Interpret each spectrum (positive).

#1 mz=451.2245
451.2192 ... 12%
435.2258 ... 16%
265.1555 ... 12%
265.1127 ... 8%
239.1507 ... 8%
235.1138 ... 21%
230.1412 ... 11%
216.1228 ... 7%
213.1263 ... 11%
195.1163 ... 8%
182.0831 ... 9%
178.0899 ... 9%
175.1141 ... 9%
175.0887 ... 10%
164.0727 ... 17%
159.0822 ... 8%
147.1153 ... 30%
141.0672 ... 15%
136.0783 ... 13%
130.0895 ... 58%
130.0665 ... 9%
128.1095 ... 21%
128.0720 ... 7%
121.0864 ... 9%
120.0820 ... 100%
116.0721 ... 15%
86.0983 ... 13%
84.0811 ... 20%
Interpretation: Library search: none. No formula scored well. By mass alone: 116.0721 C5H10NO2+, 86.0983 C5H12N+, 84.0811 C5H10N+. Often a marker: 84.0811 (lysine or pipecolate immonium); isomers are possible. Retention time: 3.5 min.

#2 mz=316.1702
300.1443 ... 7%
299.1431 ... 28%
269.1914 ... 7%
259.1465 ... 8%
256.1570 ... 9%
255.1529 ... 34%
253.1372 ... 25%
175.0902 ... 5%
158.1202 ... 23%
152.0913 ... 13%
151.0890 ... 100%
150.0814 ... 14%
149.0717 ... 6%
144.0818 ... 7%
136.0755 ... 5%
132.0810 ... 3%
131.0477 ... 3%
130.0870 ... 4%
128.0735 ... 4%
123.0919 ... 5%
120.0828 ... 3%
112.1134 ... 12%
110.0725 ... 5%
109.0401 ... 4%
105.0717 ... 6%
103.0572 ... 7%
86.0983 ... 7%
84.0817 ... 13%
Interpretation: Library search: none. No formula scored well. Neutral losses: NH3 to 299.1431. By mass alone: 112.1134 C7H14N+, 86.0983 C5H12N+, 84.0817 C5H10N+. Retention time: 3.5 min.

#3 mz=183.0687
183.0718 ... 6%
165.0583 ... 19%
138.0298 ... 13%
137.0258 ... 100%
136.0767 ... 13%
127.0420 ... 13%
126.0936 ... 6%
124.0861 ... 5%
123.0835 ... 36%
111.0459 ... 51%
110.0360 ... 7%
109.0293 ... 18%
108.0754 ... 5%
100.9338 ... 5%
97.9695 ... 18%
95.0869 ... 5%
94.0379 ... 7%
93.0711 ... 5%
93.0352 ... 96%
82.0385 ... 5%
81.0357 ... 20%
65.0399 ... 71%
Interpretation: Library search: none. Tentative formulas, best first: C6H15O4S+, score 0.24. Neutral losses: H2O to 165.0583, C2H6O to 137.0258. By mass alone: 111.0459 C6H7O2+, 95.0869 C7H11+, 93.0711 C7H9+, 65.0399 C5H5+. Retention time: 3.6 min.

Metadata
Species: Homo sapiens
Mass spectrometer: maXis
Study design: Untargeted LC-MS/MS of human fecal swab extracts to test swab collection and wash extraction for a feeding study. Samples are fecal swabs, run with extraction blanks and standard mixes.
Method: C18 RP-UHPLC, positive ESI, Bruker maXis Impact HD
Material: feces (swab extract)
Extract: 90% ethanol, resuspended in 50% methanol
Dataset: feeding study
